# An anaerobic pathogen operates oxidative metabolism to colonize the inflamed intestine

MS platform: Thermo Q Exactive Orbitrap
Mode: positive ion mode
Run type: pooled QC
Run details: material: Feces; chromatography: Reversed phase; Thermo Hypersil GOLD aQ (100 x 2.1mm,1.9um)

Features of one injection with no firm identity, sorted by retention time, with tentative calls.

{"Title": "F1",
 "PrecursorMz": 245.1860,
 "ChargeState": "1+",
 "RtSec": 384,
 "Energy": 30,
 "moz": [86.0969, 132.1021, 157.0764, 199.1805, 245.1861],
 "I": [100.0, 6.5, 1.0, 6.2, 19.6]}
[M+H]+ of C12H24N2O3; a weak lead is Leucylleucine, CC(C)CC(N)C(=O)NC(CC(C)C)C(=O)O or something close to it. (p = 0.67).
Candidates for C12H24N2O3 [M+H]+, with the chance of each: Leucylleucine, CC(C)CC(N)C(=O)NC(CC(C)C)C(=O)O, p=0.27 | H-Leu-Ile-OH, CCC(C)C(NC(=O)C(N)CC(C)C)C(=O)O, p=0.07 | H-Ile-Leu-OH, CCC(C)C(N)C(=O)NC(CC(C)C)C(=O)O, p=0.04 | other, p=0.62
Assigned peaks: 86.0969: C5H12N+ | 132.1021: C6H14NO2+ | 199.1805: C11H23N2O+ | 245.1861: precursor

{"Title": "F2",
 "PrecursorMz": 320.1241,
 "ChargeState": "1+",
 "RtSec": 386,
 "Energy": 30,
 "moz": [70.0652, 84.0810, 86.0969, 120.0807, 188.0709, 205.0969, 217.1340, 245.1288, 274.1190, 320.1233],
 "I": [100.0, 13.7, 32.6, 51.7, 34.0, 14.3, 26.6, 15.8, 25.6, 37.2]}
[M+H]+ of C15H17N3O5; a weak lead is aspartyltryptophan, NC(CC(=O)O)C(=O)NC(Cc1c[nH]c2ccccc12)C(=O)O or something close to it. (p = 0.50) The spectrum may be mixed.
Candidates for C15H17N3O5 [M+H]+, with the chance of each: aspartyltryptophan, NC(CC(=O)O)C(=O)NC(Cc1c[nH]c2ccccc12)C(=O)O, p=0.21 | other, p=0.79
Assigned peaks: 70.0652: C4H8N+ | 84.0810: C5H10N+ | 86.0969: C5H12N+ | 120.0807: C8H10N+ | 188.0709: C11H10NO2+ | 205.0969: C11H13N2O2+ | 217.1340: C13H17N2O+ | 245.1288: C14H17N2O2+ | 274.1190: C14H16N3O3+ | 320.1233: precursor

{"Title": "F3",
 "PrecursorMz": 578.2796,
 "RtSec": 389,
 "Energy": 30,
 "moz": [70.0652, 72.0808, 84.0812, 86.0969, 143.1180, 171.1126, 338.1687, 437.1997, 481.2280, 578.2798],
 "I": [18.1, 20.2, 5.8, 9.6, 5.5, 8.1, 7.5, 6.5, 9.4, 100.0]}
C25H41N5NaO9+; most likely C25H41N5O9 as [M+Na]+. No structure assigned. (p = 0.88).
Assigned peaks: 70.0652: C4H8N+ | 72.0808: C4H10N+ | 84.0812: C5H10N+ | 86.0969: C5H12N+ | 143.1180: C7H15N2O+ | 171.1126: C8H15N2O2+ | 338.1687: C14H25N3NaO5+ | 437.1997: C18H30N4NaO7+ | 578.2798: precursor

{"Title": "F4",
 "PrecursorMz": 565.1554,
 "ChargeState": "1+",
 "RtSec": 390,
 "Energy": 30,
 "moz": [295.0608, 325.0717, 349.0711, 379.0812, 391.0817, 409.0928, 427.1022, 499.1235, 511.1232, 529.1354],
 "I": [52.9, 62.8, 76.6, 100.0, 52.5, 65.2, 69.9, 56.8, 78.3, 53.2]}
Mass differences fit 2 H2O to 529.1354, 3 H2O to 511.1232.

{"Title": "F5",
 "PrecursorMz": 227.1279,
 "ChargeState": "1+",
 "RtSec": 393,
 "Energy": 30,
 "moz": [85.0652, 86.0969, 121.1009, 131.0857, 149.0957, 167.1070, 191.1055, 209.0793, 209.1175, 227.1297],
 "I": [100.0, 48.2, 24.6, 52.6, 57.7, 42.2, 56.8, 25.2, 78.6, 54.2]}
Mass differences fit H2O to 209.1175, C2H4O2 to 167.1070. Low-mass fragments fit 167.1070 C10H15O2+, 121.1009 C9H13+, 86.0969 C5H12N+, 85.0652 C5H9O+. Possible markers: 86.0969 (leucine or isoleucine immonium).

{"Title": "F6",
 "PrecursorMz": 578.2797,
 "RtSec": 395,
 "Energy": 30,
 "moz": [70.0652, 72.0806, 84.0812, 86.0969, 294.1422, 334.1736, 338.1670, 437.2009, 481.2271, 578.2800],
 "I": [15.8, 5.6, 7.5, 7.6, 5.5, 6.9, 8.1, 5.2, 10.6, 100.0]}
C25H41N5NaO9+; most likely C25H41N5O9 as [M+Na]+. No structure assigned. (p = 0.90).
Assigned peaks: 70.0652: C4H8N+ | 72.0806: C4H10N+ | 84.0812: C5H10N+ | 86.0969: C5H12N+ | 294.1422: C12H21N3NaO4+ | 334.1736: C15H25N3NaO4+ | 338.1670: C11H24N5O7+ | 437.2009: C18H30N4NaO7+ | 481.2271: C20H34N4NaO8+ | 578.2800: precursor

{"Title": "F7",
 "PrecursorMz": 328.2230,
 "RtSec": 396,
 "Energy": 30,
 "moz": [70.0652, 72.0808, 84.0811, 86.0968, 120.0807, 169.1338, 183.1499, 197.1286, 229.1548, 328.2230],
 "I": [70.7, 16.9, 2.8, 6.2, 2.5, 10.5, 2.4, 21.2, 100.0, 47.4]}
[M+H]+ of C16H29N3O4; a weak lead is Diprotin B, CC(C)CC(NC(=O)C1CCCN1C(=O)C(N)C(C)C)C(=O)O or something close to it. (p = 0.52).
Candidates for C16H29N3O4 [M+H]+, with the chance of each: Diprotin B, CC(C)CC(NC(=O)C1CCCN1C(=O)C(N)C(C)C)C(=O)O, p=0.30 | CCC(C)C(NC(=O)C1CCCN1C(=O)C(N)C(C)C)C(=O)O, p=0.11 | other, p=0.59
Assigned peaks: 70.0652: C4H8N+ | 72.0808: C4H10N+ | 86.0968: C5H12N+ | 169.1338: C9H17N2O+ | 197.1286: C10H17N2O2+ | 229.1548: C11H21N2O3+ | 328.2230: precursor

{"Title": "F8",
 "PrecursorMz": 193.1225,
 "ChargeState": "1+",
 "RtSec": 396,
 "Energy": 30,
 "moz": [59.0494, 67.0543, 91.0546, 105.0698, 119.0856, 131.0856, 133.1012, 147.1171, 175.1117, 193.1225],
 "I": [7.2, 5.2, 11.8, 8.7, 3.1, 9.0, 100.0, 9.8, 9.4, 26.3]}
Likely Jasmonic acid, CCC=CCC1C(=O)CCC1CC(=O)O or a close isomer (C12H18O3, [M+H-H2O]+). (p = 0.81).
Candidates for C12H18O3 [M+H-H2O]+, with the chance of each: Jasmonic acid, CCC=CCC1C(=O)CCC1CC(=O)O, p=0.44 | other, p=0.56
Assigned peaks: 59.0494: C3H7O+ | 67.0543: C5H7+ | 91.0546: C7H7+ | 105.0698: C8H9+ | 131.0856: C10H11+ | 133.1012: C10H13+ | 147.1171: C11H15+ | 175.1117: C12H15O+ | 193.1225: precursor

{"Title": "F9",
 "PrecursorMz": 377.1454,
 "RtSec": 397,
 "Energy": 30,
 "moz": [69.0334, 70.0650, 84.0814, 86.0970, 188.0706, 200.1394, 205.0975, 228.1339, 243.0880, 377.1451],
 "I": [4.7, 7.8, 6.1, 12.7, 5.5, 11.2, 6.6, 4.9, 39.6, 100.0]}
Tentatively Riboflavin, Cc1cc2nc3c(=O)[nH]c(=O)nc-3n(CC(O)C(O)C(O)CO)c2cc1C (C17H20N4O6, [M+H]+). (p = 0.67).
Candidates for C17H20N4O6 [M+H]+, with the chance of each: Riboflavin, Cc1cc2nc3c(=O)[nH]c(=O)nc-3n(CC(O)C(O)C(O)CO)c2cc1C, p=0.67 | Cc1cc2nc(-c3nnco3)c(=O)n(CC(O)C(O)C(O)CO)c2cc1C, p=0.08 | Cc1cccc2c1nc1c(=O)n(C)c(=O)nc-1n2CC(O)C(O)C(O)CO, p=0.07 | Cc1cc2nc3[nH]c(=O)n(CC(O)C(O)C(O)CO)c(=O)c3nc2cc1C, p=0.06 | other, p=0.12
Assigned peaks: 69.0334: C4H5O+ | 70.0650: C4H8N+ | 84.0814: C5H10N+ | 86.0970: C5H12N+ | 188.0706: C11H10NO2+ | 205.0975: C11H13N2O2+ | 243.0880: C12H11N4O2+ | 377.1451: precursor

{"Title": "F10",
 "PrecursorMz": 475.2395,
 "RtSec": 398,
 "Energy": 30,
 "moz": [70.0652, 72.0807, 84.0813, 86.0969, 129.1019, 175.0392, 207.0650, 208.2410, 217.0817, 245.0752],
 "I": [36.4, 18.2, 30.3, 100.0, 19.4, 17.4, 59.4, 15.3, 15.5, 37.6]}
C20H35N4O9+; most likely C20H34N4O9 as [M+H]+. No structure assigned. A better scan would help confirm this. (p = 0.90).
Assigned peaks: 70.0652: C4H8N+ | 72.0807: C4H10N+ | 84.0813: C5H10N+ | 86.0969: C5H12N+ | 129.1019: C6H13N2O+ | 175.0392: C10H7O3+ | 207.0650: C11H11O4+ | 217.0817: C8H13N2O5+

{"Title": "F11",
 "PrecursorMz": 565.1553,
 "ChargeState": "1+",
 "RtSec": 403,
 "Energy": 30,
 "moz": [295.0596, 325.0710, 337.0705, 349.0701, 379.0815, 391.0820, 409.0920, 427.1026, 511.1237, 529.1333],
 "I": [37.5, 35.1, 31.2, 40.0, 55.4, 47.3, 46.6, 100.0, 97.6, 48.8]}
Mass differences fit 2 H2O to 529.1333, 3 H2O to 511.1237.

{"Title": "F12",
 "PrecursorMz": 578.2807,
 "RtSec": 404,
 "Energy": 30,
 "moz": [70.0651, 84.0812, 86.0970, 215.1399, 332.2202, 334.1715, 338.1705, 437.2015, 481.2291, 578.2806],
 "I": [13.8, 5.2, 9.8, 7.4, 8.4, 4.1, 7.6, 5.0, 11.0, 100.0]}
C25H41N5NaO9+; most likely C25H41N5O9 as [M+Na]+. No structure assigned. (p = 0.86).
Assigned peaks: 70.0651: C4H8N+ | 84.0812: C5H10N+ | 86.0970: C5H12N+ | 332.2202: C18H31NNaO3+ | 338.1705: C16H24N3O5+ | 437.2015: C18H30N4NaO7+ | 481.2291: C22H33N4O8+ | 578.2806: precursor

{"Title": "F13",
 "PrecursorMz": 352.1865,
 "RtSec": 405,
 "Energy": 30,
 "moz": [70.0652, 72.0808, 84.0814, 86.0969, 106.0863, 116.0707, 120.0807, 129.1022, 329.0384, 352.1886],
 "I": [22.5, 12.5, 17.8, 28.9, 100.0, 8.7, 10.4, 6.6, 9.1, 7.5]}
Formula candidates: C17H26N3O5+ 0.81. Top candidate: [M+H]+ of C17H25N3O5. Assuming C17H26N3O5+: assigned ions: 129.1022 C6H13N2O+, 120.0807 C8H10N+, 116.0707 C5H10NO2+, 106.0863 C4H12NO2+, 86.0969 C5H12N+, 84.0814 C5H10N+, 72.0808 C4H10N+, 70.0652 C4H8N+.

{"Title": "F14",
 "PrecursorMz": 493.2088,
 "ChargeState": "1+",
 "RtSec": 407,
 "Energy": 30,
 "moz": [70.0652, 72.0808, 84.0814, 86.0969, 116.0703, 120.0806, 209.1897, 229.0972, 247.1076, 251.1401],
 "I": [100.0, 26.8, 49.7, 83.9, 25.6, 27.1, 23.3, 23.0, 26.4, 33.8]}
Ion formula probably C26H29N4O6+. A better scan would help confirm this. (p = 0.73).
Assigned peaks: 70.0652: C4H8N+ | 72.0808: C4H10N+ | 84.0814: C5H10N+ | 86.0969: C5H12N+ | 116.0703: C5H10NO2+ | 120.0806: C8H10N+ | 229.0972: C13H13N2O2+ | 247.1076: C13H15N2O3+ | 251.1401: C13H19N2O3+

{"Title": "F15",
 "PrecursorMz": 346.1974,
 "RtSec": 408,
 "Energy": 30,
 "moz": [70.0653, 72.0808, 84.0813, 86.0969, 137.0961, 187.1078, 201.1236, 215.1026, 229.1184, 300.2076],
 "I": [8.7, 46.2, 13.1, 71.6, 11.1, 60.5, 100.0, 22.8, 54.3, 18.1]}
[M+H]+ of C15H27N3O6; a weak lead is Ile-Asp-Val, CCC(C)C(N)C(=O)NC(CC(=O)O)C(=O)NC(C(=O)O)C(C)C or something close to it. Likely class: Polypeptides. (p = 0.52).
Candidates for C15H27N3O6 [M+H]+, with the chance of each: Ile-Asp-Val, CCC(C)C(N)C(=O)NC(CC(=O)O)C(=O)NC(C(=O)O)C(C)C, p=0.45 | Leu-Asp-Val, CC(C)CC(N)C(=O)NC(CC(=O)O)C(=O)NC(C(=O)O)C(C)C, p=0.17 | other, p=0.38
Assigned peaks: 70.0653: C4H8N+ | 72.0808: C4H10N+ | 84.0813: C5H10N+ | 86.0969: C5H12N+ | 137.0961: C9H13O+ | 187.1078: C8H15N2O3+ | 201.1236: C9H17N2O3+ | 215.1026: C9H15N2O4+ | 229.1184: C10H17N2O4+

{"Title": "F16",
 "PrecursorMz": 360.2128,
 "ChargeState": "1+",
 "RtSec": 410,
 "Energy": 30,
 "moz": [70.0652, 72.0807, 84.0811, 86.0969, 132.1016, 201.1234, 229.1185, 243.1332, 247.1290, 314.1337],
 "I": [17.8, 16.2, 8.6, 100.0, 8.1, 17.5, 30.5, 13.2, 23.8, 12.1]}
[M+H]+ of C16H29N3O6; a weak lead is Leu-Asp-Ile, CCC(C)C(NC(=O)C(CC(=O)O)NC(=O)C(N)CC(C)C)C(=O)O or something close to it. (p = 0.51).
Candidates for C16H29N3O6 [M+H]+, with the chance of each: Ile-Asp-Ile, CCC(C)C(N)C(=O)NC(CC(=O)O)C(=O)NC(C(=O)O)C(C)CC, p=0.11 | Leu-Asp-Leu, CC(C)CC(N)C(=O)NC(CC(=O)O)C(=O)NC(CC(C)C)C(=O)O, p=0.08 | Leu-Asp-Ile, CCC(C)C(NC(=O)C(CC(=O)O)NC(=O)C(N)CC(C)C)C(=O)O, p=0.07 | Ile-Asp-Leu, CCC(C)C(N)C(=O)NC(CC(=O)O)C(=O)NC(CC(C)C)C(=O)O, p=0.06 | other, p=0.68
Assigned peaks: 70.0652: C4H8N+ | 72.0807: C4H10N+ | 84.0811: C5H10N+ | 86.0969: C5H12N+ | 132.1016: C6H14NO2+ | 201.1234: C9H17N2O3+ | 229.1185: C10H17N2O4+ | 243.1332: C11H19N2O4+ | 247.1290: C10H19N2O5+

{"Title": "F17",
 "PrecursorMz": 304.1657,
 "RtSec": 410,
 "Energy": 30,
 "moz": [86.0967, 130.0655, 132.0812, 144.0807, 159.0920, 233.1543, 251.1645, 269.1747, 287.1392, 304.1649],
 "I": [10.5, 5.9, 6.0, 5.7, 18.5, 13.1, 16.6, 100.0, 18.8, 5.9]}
Composition C16H22N3O3+; not identified further. Some main peaks are unassigned, so the spectrum may be mixed. The spectrum may be mixed.

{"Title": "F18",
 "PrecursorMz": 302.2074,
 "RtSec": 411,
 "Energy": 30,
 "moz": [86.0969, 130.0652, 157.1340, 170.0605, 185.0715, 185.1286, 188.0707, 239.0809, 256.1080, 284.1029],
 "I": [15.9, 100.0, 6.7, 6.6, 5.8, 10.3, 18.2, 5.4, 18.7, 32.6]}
C14H28N3O4+; most likely C14H27N3O4 as [M+H]+. No structure assigned. A better scan would help confirm this. (p = 0.93) The spectrum may be mixed.
Candidates for C14H27N3O4 [M+H]+, with the chance of each: Ala-Val-Ile, CCC(C)C(NC(=O)C(NC(=O)C(C)N)C(C)C)C(=O)O, p=0.16 | Ala-Val-Leu, CC(C)CC(NC(=O)C(NC(=O)C(C)N)C(C)C)C(=O)O, p=0.11 | other, p=0.73
Assigned peaks: 86.0969: C5H12N+ | 130.0652: C9H8N+ | 157.1340: C8H17N2O+ | 185.1286: C9H17N2O2+

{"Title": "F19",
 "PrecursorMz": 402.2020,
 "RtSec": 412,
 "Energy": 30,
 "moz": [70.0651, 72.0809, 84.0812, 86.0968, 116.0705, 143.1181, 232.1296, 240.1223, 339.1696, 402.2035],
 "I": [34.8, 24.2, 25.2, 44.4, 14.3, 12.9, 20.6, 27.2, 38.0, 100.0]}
Formula candidates: C21H28N3O5+ 0.52. Top candidate: [M+H]+ of C21H27N3O5. Assuming C21H28N3O5+: main product ions: 339.1696 C20H23N2O3+, 240.1223 C12H18NO4+, 232.1296 C9H18N3O4+, 143.1181 C7H15N2O+, 116.0705 C5H10NO2+, 86.0968 C5H12N+, 84.0812 C5H10N+, 72.0809 C4H10N+, 70.0651 C4H8N+.

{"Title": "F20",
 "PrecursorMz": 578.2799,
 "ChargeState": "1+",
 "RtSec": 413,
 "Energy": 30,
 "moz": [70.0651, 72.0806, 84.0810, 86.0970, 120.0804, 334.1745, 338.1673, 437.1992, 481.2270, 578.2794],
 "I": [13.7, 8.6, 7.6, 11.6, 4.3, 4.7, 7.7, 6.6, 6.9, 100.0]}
C25H41N5NaO9+; most likely C25H41N5O9 as [M+Na]+. No structure assigned. (p = 0.89).
Assigned peaks: 70.0651: C4H8N+ | 72.0806: C4H10N+ | 84.0810: C5H10N+ | 86.0970: C5H12N+ | 120.0804: C8H10N+ | 334.1745: C15H25N3NaO4+ | 338.1673: C11H24N5O7+ | 481.2270: C20H34N4NaO8+ | 578.2794: precursor

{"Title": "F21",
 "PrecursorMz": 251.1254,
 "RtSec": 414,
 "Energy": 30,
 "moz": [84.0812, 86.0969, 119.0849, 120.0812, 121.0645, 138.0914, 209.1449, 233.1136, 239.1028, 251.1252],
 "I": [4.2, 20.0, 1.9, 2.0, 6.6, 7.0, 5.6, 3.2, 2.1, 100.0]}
Low-mass fragments fit 120.0812 C8H10N+, 86.0969 C5H12N+, 84.0812 C5H10N+. Possible markers: 86.0969 (leucine or isoleucine immonium), 84.0812 (lysine or pipecolate immonium).

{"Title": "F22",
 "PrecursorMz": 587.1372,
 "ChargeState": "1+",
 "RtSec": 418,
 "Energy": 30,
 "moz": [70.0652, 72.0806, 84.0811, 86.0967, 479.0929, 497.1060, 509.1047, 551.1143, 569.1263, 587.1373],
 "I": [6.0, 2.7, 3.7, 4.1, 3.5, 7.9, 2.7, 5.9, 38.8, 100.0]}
Mass differences fit H2O to 569.1263. Low-mass fragments fit 86.0967 C5H12N+, 84.0811 C5H10N+, 72.0806 C4H10N+, 70.0652 C4H8N+. Possible markers: 70.0652 (proline immonium).

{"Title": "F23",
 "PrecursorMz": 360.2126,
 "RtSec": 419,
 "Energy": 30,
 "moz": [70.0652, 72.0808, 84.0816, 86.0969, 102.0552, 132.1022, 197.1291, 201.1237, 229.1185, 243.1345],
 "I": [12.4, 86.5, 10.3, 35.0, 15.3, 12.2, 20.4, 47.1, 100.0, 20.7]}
C16H30N3O6+; most likely C16H29N3O6 as [M+H]+. No structure assigned. (p = 0.96).
Candidates for C16H29N3O6 [M+H]+, with the chance of each: Val-Glu-Ile, CCC(C)C(NC(=O)C(CCC(=O)O)NC(=O)C(N)C(C)C)C(=O)O, p=0.07 | Glu-Val-Ile, CCC(C)C(NC(=O)C(NC(=O)C(N)CCC(=O)O)C(C)C)C(=O)O, p=0.03 | other, p=0.90
Assigned peaks: 70.0652: C4H8N+ | 72.0808: C4H10N+ | 84.0816: C5H10N+ | 86.0969: C5H12N+ | 102.0552: C4H8NO2+ | 132.1022: C6H14NO2+ | 197.1291: C10H17N2O2+ | 201.1237: C9H17N2O3+ | 229.1185: C10H17N2O4+ | 243.1345: C11H19N2O4+

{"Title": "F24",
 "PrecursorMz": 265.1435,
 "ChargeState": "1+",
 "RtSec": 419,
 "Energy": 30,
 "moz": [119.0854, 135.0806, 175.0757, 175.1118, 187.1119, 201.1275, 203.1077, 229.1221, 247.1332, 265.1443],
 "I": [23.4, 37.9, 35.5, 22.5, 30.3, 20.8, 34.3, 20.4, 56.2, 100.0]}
Mass differences fit H2O to 247.1332, 2 H2O to 229.1221, CH2O2 + H2O to 201.1275, C6H10O4 to 119.0854. Low-mass fragments fit 135.0806 C9H11O+, 119.0854 C9H11+.

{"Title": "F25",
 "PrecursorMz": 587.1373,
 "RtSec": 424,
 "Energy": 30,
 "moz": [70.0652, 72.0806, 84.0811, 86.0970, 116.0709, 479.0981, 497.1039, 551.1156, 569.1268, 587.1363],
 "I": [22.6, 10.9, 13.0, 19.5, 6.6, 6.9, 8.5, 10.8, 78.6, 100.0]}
Mass differences fit H2O to 569.1268, 2 H2O to 551.1156. Low-mass fragments fit 116.0709 C5H10NO2+, 86.0970 C5H12N+, 84.0811 C5H10N+, 72.0806 C4H10N+, 70.0652 C4H8N+. Possible markers: 86.0970 (leucine or isoleucine immonium), 84.0811 (lysine or pipecolate immonium), 70.0652 (proline immonium).

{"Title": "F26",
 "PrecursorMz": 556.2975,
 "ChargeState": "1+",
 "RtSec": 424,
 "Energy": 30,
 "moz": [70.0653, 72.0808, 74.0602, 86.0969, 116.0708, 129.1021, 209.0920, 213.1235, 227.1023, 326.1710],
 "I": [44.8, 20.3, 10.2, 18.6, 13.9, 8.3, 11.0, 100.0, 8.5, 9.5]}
Low-mass fragments fit 129.1021 C6H13N2O+, 116.0708 C5H10NO2+, 86.0969 C5H12N+, 74.0602 C3H8NO+, 72.0808 C4H10N+, 70.0653 C4H8N+. Possible markers: 86.0969 (leucine or isoleucine immonium), 70.0653 (proline immonium).

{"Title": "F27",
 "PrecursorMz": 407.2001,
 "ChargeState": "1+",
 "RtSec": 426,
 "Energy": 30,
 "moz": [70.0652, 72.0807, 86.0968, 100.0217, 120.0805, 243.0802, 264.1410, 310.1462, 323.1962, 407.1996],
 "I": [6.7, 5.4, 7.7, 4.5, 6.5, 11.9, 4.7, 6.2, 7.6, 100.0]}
Formula candidates: C21H31N2O4S+ 0.57. Top candidate: [M+H]+ of C21H30N2O4S. Assuming C21H31N2O4S+: main product ions: 323.1962 C17H27N2O4+, 264.1410 C15H22NOS+, 243.0802 C10H15N2O3S+, 120.0805 C8H10N+, 100.0217 C4H6NS+, 86.0968 C5H12N+, 72.0807 C4H10N+, 70.0652 C4H8N+.

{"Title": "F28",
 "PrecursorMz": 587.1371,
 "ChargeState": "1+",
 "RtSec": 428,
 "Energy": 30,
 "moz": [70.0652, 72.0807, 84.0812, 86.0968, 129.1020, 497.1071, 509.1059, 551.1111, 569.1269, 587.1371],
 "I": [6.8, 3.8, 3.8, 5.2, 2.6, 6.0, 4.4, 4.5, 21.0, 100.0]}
Mass differences fit H2O to 569.1269. Low-mass fragments fit 129.1020 C6H13N2O+, 86.0968 C5H12N+, 84.0812 C5H10N+, 72.0807 C4H10N+, 70.0652 C4H8N+. Possible markers: 86.0968 (leucine or isoleucine immonium), 84.0812 (lysine or pipecolate immonium), 70.0652 (proline immonium).

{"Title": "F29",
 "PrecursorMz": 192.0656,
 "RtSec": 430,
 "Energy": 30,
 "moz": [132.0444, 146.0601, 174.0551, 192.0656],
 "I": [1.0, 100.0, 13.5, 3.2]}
Likely (2-oxo-2,3-dihydro-1H-indol-3-yl)acetic acid, O=C(O)CC1C(O)=Nc2ccccc21 (C10H9NO3, [M+H]+). (p = 0.78).
Candidates for C10H9NO3 [M+H]+, with the chance of each: (2-oxo-2,3-dihydro-1H-indol-3-yl)acetic acid, O=C(O)CC1C(O)=Nc2ccccc21, p=0.78 | 4-hydroxy-1,2-dihydroquinoline-2-carboxylic acid, O=C(O)C1C=C(O)c2ccccc2N1, p=0.03 | other, p=0.19
Assigned peaks: 146.0601: C9H8NO+ | 174.0551: C10H8NO2+ | 192.0656: precursor

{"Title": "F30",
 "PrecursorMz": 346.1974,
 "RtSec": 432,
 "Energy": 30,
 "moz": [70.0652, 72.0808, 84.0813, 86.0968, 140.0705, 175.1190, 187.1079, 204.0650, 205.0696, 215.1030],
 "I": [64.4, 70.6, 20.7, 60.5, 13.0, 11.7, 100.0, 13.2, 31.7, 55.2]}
C15H28N3O6+; most likely C15H27N3O6 as [M+H]+. No structure assigned. (p = 0.80).
Candidates for C15H27N3O6 [M+H]+, with the chance of each: Val-Asp-Ile, CCC(C)C(NC(=O)C(CC(=O)O)NC(=O)C(N)C(C)C)C(=O)O, p=0.08 | CCC(C)C(NC(=O)C(NC(=O)C1CCCN1)C(O)CO)C(=O)O (in silico), p=0.05 | Asp-Val-Ile, CCC(C)C(NC(=O)C(NC(=O)C(N)CC(=O)O)C(C)C)C(=O)O, p=0.05 | Val-Asp-Leu, CC(C)CC(NC(=O)C(CC(=O)O)NC(=O)C(N)C(C)C)C(=O)O, p=0.05 | other, p=0.77
Assigned peaks: 70.0652: C4H8N+ | 72.0808: C4H10N+ | 84.0813: C5H10N+ | 86.0968: C5H12N+ | 140.0705: C7H10NO2+ | 187.1079: C8H15N2O3+ | 215.1030: C9H15N2O4+

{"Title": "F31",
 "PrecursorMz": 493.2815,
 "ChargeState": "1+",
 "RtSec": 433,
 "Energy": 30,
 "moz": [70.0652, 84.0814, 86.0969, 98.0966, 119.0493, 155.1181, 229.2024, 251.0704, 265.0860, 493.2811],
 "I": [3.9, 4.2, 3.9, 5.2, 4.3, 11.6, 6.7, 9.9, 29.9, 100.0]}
[M+H]+ of C28H36N4O4; a weak lead is O=C1C2c3cc(ccc3OC2c2ccc(O)cc2)C2CC(O)=NCCCN1CCCCNCCCN2 or something close to it. Likely class: 2-arylbenzofuran flavonoids. (p = 0.51).
Candidates for C28H36N4O4 [M+H]+, with the chance of each: O=C1C2c3cc(ccc3OC2c2ccc(O)cc2)C2CC(O)=NCCCN1CCCCNCCCN2, p=0.35 | O=C1CC2NCCCNCCCCN(CCCN1)C(=O)C=Cc1ccc(O)c(c1)Oc1ccc2cc1, p=0.12 | O=C1CC2NCCCNCCCCN(CCCN1)C(=O)C1c3c(cccc32)OC1c1ccc(O)cc1, p=0.11 | O=C1CC2NCCCCNCCCN(CCCN1)C(=O)C1c3cc2ccc3OC1c1ccc(O)cc1, p=0.06 | other, p=0.36
Assigned peaks: 70.0652: C4H8N+ | 84.0814: C5H10N+ | 86.0969: C5H12N+ | 98.0966: C6H12N+ | 119.0493: C8H7O+ | 155.1181: C8H15N2O+ | 229.2024: C11H25N4O+ | 251.0704: C16H11O3+ | 265.0860: C17H13O3+ | 493.2811: precursor

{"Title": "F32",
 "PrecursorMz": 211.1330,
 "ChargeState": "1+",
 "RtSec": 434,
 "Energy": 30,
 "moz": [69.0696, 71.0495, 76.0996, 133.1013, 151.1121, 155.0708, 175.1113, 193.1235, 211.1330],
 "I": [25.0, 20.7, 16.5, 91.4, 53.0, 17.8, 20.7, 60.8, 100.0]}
Likely Jasmonic acid, CCC=CCC1C(=O)CCC1CC(=O)O (C12H18O3, [M+H]+). (p = 0.77).
Candidates for C12H18O3 [M+H]+, with the chance of each: Jasmonic acid, CCC=CCC1C(=O)CCC1CC(=O)O, p=0.77 | other, p=0.23
Assigned peaks: 69.0696: C5H9+ (*CC=CCC) | 71.0495: C4H7O+ | 133.1013: C10H13+ | 151.1121: C10H15O+ (*C1CCC(=O)C1CC=CCC) | 155.0708: C8H11O3+ (*CC1C(=O)CCC1CC(=O)O) | 175.1113: C12H15O+ | 211.1330: precursor

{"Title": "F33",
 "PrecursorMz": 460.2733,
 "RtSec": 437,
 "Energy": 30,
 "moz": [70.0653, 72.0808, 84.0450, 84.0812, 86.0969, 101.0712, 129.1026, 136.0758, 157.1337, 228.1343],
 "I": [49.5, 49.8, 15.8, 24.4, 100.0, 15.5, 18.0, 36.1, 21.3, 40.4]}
Low-mass fragments fit 157.1337 C8H17N2O+, 136.0758 C8H10NO+, 129.1026 C6H13N2O+, 101.0712 C4H9N2O+, 86.0969 C5H12N+, 84.0812 C5H10N+, 84.0450 C4H6NO+, 72.0808 C4H10N+, 70.0653 C4H8N+. Possible markers: 136.0758 (tyrosine immonium), 86.0969 (leucine or isoleucine immonium), 84.0812 (lysine or pipecolate immonium).

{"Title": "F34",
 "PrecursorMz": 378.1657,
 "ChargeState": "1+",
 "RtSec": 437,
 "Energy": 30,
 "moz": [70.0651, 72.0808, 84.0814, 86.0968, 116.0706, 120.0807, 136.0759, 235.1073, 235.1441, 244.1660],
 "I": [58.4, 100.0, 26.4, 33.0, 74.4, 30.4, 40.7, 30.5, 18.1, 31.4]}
[M+H]+ of C18H23N3O6; a weak lead is Asp-Phe-Pro, NC(CC(=O)O)C(=O)NC(Cc1ccccc1)C(=O)N1CCCC1C(=O)O or something close to it. A better scan would help confirm this. (p = 0.58) The spectrum may be mixed.
Candidates for C18H23N3O6 [M+H]+, with the chance of each: Asp-Phe-Pro, NC(CC(=O)O)C(=O)NC(Cc1ccccc1)C(=O)N1CCCC1C(=O)O, p=0.58 | other, p=0.42
Assigned peaks: 70.0651: C4H8N+ | 72.0808: C4H10N+ | 84.0814: C5H10N+ | 86.0968: C5H12N+ | 116.0706: C5H10NO2+ | 120.0807: C8H10N+ | 136.0759: C8H10NO+ | 235.1073: C12H15N2O3+ | 235.1441: C13H19N2O2+
